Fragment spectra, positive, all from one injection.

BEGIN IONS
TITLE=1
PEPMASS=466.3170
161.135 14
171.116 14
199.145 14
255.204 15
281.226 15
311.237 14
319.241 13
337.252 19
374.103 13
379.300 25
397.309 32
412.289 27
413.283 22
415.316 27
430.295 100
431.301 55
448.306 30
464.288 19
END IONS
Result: Composition C26H44NO6+; not identified further. Much of the strong signal is not assigned to this ion. RT 239 s.

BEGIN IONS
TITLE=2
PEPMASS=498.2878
126.021 9 C2H8NO3S+
126.052 7
169.100 7 C13H13+
171.114 7
199.150 10 C12H23S+
209.131 10 C16H17+
225.164 7 C17H21+
319.246 8
337.253 19 C24H33O+ (loss of C2H11NO5S)
338.248 9 C23H32NO+ (loss of C3H12O5S)
353.722 7
427.307 7 C24H43O6+ (loss of C2HNS)
447.754 10
462.265 100 C26H40NO4S+ (loss of 2 H2O)
463.272 34
464.274 13
480.278 21 C26H42NO5S+ (loss of H2O)
498.287 15 C26H44NO6S+ (precursor)
END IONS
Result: Likely Taurocholic acid, CC(CCC(=O)NCCS(=O)(=O)O)C1CCC2C3C(O)CC4CC(O)CCC4(C)C3CC(O)C12C or a close isomer (C26H45NO7S, [M+H-H2O]+). RT 226 s.

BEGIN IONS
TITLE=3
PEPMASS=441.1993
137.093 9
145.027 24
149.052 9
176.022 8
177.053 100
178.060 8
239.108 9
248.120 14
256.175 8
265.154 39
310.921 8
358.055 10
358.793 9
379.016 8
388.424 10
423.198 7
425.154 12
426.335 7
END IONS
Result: Ion formula probably C24H29N2O6+. Much of the strong signal is not assigned to this ion. RT 209 s.

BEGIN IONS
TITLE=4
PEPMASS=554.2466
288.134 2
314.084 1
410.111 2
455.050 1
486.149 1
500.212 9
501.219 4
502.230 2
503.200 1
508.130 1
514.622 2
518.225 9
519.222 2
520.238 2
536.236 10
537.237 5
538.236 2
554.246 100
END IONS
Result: Precursor loses H2O to 536.236, 2 H2O to 518.225, 3 H2O to 500.212. RT 227 s.

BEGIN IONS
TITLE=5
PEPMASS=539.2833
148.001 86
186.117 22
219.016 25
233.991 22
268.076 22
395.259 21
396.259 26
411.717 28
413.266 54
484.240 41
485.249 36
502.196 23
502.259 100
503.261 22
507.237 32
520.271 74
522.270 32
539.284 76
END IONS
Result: Precursor loses 3 H2O to 485.249. RT 226 s.

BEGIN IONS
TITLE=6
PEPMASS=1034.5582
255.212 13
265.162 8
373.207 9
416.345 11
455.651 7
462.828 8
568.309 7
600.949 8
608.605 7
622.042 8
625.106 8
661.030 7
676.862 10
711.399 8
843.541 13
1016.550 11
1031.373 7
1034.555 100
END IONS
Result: [M+H]+ of C50H83NO21; a weak lead is Tomatine, CC1CCC2(NC1)OC1CC3C4CCC5CC(OC6OC(CO)C(OC7OC(CO)C(O)C(OC8OCC(O)C(O)C8O)C7OC7OC(CO)C(O)C(O)C7O)C(O)C6O)CCC5(C)C4CCC3(C)C1C2C or something close to it. RT 209 s.

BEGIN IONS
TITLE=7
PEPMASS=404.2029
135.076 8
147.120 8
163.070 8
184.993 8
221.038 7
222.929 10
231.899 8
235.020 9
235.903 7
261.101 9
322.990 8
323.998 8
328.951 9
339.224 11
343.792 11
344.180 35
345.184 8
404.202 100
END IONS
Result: Ion formula probably C20H31NNaO6+. This scan alone may not settle the call. RT 199 s.

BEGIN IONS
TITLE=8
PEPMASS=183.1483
90.904 10
97.967 19
113.959 9
129.043 7
131.977 7
137.960 8
141.953 12
156.102 9
156.138 100 C9H18NO+ (loss of HCN)
157.140 17
159.937 8
159.967 14
160.077 7
167.114 8
171.044 9
176.975 8
178.990 13
183.146 43
END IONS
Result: Likely formula C10H18N2O ([M+H]+, ion C10H19N2O+). This scan alone may not settle the call. RT 180 s.

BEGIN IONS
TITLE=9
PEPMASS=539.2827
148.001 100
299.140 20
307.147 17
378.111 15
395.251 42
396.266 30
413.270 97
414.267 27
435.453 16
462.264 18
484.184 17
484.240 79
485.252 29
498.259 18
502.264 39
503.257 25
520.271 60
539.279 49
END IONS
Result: Precursor loses 3 H2O to 485.252. RT 227 s.

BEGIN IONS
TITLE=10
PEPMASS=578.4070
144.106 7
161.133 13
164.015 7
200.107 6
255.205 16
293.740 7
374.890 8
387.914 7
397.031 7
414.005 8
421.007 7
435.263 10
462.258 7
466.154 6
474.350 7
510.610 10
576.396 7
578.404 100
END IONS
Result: Ion formula probably C33H56NO7+. This scan alone may not settle the call. RT 208 s.

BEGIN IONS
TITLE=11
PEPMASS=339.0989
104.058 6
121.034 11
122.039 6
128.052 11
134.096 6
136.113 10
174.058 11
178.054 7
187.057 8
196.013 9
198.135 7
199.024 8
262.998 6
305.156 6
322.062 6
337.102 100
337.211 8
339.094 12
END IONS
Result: Ion formula probably C15H19N2O5S+. This scan alone may not settle the call. Much of the strong signal is not assigned to this ion. RT 162 s.

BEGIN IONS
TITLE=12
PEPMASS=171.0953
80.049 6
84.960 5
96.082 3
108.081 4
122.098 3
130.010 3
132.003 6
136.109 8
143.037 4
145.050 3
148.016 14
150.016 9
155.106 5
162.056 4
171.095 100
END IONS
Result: By mass alone: 122.098 C8H12N+, 108.081 C7H10N+, 80.049 C5H6N+. RT 157 s.

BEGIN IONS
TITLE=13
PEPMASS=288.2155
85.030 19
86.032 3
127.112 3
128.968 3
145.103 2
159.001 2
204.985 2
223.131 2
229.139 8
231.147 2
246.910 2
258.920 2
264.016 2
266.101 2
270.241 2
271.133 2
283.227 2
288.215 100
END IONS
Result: Ion formula probably C15H30NO4+. RT 215 s.

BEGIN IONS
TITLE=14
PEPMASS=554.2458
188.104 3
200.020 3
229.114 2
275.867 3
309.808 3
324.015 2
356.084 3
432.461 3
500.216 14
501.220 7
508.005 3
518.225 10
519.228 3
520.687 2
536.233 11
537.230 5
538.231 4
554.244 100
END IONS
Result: Precursor loses H2O to 536.233, 2 H2O to 518.225, 3 H2O to 500.216. Candidate ion formulas, none certain: C27H35F3N3O6+ (score 0.11, explains 62%). RT 226 s.

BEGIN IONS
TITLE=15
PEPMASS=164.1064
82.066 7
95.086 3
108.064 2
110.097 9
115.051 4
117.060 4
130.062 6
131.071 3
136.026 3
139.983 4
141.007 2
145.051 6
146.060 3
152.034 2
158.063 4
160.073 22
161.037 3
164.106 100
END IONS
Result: By mass alone: 110.097 C7H12N+, 95.086 C7H11+, 82.066 C5H8N+. RT 155 s.

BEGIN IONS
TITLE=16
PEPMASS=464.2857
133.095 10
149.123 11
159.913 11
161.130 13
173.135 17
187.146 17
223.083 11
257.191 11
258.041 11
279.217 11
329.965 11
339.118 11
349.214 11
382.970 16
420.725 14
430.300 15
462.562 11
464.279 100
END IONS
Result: Ion formula probably C26H42NO4S+. This scan alone may not settle the call. RT 221 s.

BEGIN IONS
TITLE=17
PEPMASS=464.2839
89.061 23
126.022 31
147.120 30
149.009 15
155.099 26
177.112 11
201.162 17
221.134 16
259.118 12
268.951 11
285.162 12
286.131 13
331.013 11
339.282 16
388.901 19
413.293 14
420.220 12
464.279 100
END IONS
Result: Ion formula probably C26H42NO4S+. This scan alone may not settle the call. RT 218 s.

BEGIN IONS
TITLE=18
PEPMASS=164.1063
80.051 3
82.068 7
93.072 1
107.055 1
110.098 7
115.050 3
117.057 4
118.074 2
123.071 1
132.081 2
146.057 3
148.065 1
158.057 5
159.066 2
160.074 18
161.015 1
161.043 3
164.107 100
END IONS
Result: Ion formula probably C10H14NO+. This scan alone may not settle the call. RT 156 s.

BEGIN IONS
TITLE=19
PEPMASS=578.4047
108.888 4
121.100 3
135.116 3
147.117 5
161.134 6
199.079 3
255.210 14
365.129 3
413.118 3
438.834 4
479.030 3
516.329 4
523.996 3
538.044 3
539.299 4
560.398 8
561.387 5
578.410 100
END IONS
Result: Ion formula probably C33H56NO7+. RT 210 s.

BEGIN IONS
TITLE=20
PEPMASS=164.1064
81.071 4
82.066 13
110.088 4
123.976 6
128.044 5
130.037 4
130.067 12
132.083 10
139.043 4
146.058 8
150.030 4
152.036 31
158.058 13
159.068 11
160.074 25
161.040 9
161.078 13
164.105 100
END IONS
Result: By mass alone: 82.066 C5H8N+. RT 154 s.

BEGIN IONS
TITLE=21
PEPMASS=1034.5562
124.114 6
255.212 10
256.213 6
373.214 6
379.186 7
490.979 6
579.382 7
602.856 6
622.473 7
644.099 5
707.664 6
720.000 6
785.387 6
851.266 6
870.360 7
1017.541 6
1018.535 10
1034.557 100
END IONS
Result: [M+H]+ of C50H83NO21; a weak lead is Tomatine, CC1CCC2(NC1)OC1CC3C4CCC5CC(OC6OC(CO)C(OC7OC(CO)C(O)C(OC8OCC(O)C(O)C8O)C7OC7OC(CO)C(O)C(O)C7O)C(O)C6O)CCC5(C)C4CCC3(C)C1C2C or something close to it. RT 209 s.

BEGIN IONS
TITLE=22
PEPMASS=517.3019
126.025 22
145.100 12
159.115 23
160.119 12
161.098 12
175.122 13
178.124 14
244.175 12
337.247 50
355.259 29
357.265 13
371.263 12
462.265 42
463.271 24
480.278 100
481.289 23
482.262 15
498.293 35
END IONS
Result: Precursor loses H2O + NH3 to 482.262, 3 H2O to 463.271. RT 217 s.

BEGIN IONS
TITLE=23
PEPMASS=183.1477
100.070 4
110.059 3
113.963 5
141.958 13
156.137 100 C9H18NO+ (loss of HCN)
156.972 6
157.139 8
159.062 4
159.966 11
160.076 4
161.103 5
162.100 3
183.146 33
END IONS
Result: Ion formula probably C10H19N2O+. This scan alone may not settle the call. RT 182 s.

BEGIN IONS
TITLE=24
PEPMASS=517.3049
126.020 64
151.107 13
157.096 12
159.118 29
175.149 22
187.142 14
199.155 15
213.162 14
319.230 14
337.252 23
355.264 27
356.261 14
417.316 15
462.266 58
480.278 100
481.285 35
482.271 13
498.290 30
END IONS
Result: Precursor loses 2 H2O to 481.285. By mass alone: 159.118 C12H15+, 151.107 C5H15N2O3+, 126.020 C5H4NO3+. RT 216 s.

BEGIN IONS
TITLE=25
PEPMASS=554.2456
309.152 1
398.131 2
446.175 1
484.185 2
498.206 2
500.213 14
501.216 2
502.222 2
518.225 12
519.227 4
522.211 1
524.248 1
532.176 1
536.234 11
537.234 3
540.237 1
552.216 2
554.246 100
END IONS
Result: Precursor loses H2O to 536.234, 2 H2O to 518.225, 3 H2O to 500.213. RT 228 s.

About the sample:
Source: Homo sapiens
Acquired on: impact
Study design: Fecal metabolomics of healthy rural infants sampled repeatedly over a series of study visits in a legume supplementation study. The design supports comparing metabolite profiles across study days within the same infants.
Time: day 18
Clinical group: healthy
Method: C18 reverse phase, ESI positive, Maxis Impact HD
Extract: ethanol-water (9:1)
Material: feces
Dataset: Malawi Legume Study
